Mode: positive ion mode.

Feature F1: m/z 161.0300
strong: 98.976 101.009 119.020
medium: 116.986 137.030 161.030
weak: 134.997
Likely magnesium adduct ion: MgC4H9O5+. A better scan would help confirm this. RT = 0.6 min

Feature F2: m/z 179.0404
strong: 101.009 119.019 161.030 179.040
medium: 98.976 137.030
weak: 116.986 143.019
Precursor loses H2O to 161.030, C2H2O to 137.030, C2H4O2 to 119.019. RT = 0.6 min

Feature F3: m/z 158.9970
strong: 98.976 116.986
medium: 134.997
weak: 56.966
Likely inorganic or metal-containing ion. RT = 0.7 min

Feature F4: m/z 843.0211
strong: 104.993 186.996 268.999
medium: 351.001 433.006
Likely salt cluster ion: C20H30O20Na11+. RT = 0.7 min

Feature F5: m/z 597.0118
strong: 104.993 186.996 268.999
Likely salt cluster ion: C14H21O14Na8+. RT = 0.7 min

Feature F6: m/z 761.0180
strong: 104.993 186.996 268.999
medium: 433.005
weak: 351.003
Likely salt cluster ion: C18H27O18Na10+. RT = 0.7 min

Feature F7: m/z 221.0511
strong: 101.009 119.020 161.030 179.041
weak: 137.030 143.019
Precursor loses C2H2O to 179.041, C2H4O2 to 161.030. RT = 0.6 min

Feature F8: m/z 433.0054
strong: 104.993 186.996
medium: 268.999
Likely salt cluster ion: C10H15O10Na6+. RT = 0.7 min

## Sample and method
Source: Pseudomonas fluorescens
Mass spectrometer: Q Exactive
Preparation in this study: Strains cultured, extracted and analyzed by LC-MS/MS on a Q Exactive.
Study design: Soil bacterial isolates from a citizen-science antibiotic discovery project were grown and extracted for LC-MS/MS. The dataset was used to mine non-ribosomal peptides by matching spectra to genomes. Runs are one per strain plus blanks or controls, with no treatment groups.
Strain: FW300-N2E3
Data set: Tiny Earth JGI strains Batch 1
Repository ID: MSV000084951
